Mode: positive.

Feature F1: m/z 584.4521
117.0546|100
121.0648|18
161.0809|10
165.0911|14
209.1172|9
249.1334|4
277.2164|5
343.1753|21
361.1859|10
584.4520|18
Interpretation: Ranked ion formulas (unconfirmed): C33H62NO7+ (score 0.75, explains 92%). Under C33H62NO7+: main product ions: 343.1753 C17H27O7+, 277.2164 C18H29O2+, 209.1172 C12H17O3+, 165.0911 C10H13O2+, 161.0809 C7H13O4+, 121.0648 C8H9O+, 117.0546 C5H9O3+. Retention time: 12.0 min.

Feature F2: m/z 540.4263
87.0442|6 [C4H7O2+]
117.0547|100 [C5H9O3+]
121.0648|13 [C8H9O+]
135.0806|3
165.0911|16 [C10H13O2+]
221.1175|4 [C13H17O3+]
277.2165|3
299.1491|40 [C15H23O6+]
317.1594|5
540.4259|8 [C31H58NO6+ precursor]
Interpretation: Tentative composition C31H58NO6+. A better scan would help confirm this. Confidence 0.79. Retention time: 12.0 min.

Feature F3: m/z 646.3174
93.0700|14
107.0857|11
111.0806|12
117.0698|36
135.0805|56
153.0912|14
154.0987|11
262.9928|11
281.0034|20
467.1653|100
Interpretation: Small ions: 153.0912 C9H13O2+, 135.0805 C9H11O+, 117.0698 C9H9+, 111.0806 C7H11O+, 107.0857 C8H11+, 93.0700 C7H9+. Retention time: 12.2 min.

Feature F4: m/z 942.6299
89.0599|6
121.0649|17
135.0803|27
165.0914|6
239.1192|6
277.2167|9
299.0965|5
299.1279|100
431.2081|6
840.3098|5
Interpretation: Small ions: 165.0914 C10H13O2+, 135.0803 C9H11O+, 121.0649 C8H9O+, 89.0599 C4H9O2+. Retention time: 12.2 min.

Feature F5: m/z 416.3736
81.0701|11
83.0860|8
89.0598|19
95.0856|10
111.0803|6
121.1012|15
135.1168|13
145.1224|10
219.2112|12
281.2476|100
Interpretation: Ranked ion formulas (unconfirmed): C24H50NO4+ (score 0.57, explains 76%). Under C24H50NO4+: main product ions: 219.2112 C16H27+, 145.1224 C8H17O2+, 135.1168 C10H15+, 121.1012 C9H13+, 111.0803 C7H11O+, 95.0856 C7H11+, 83.0860 C6H11+, 81.0701 C6H9+. Retention time: 12.3 min.

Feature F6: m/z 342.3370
118.0863|85 [C5H12NO2+]
342.3364|100 [C21H44NO2+ precursor]
Interpretation: The ion is C21H44NO2+. A better scan would help confirm this. Confidence 0.97. Retention time: 12.6 min.
Chance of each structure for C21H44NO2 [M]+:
(2-hexadecoxy-2-oxoethyl)-trimethylazanium, CCCCCCCCCCCCCCCCOC(=O)C[N+](C)(C)C: 0.16
not listed: 0.84

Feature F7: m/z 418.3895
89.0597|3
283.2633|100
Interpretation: The ion is C24H52NO4+. Some main peaks are unassigned, so the spectrum may be mixed. Retention time: 13.0 min.

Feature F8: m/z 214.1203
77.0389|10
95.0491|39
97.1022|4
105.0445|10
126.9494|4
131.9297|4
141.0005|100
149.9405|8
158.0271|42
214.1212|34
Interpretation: Small ions: 95.0491 C6H7O+, 77.0389 C6H5+. Retention time: 14.3 min.

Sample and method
Source given for the study: environmental samples
MS platform: Q Exactive
Preparation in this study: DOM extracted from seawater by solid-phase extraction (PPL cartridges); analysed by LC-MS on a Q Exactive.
Run details: method: Q Exactive LC-MS; setting: coral reef; material: coral reef seawater dissolved organic matter; extract: solid-phase extraction (PPL)
Data set: DOM - Curacao Coral Reef
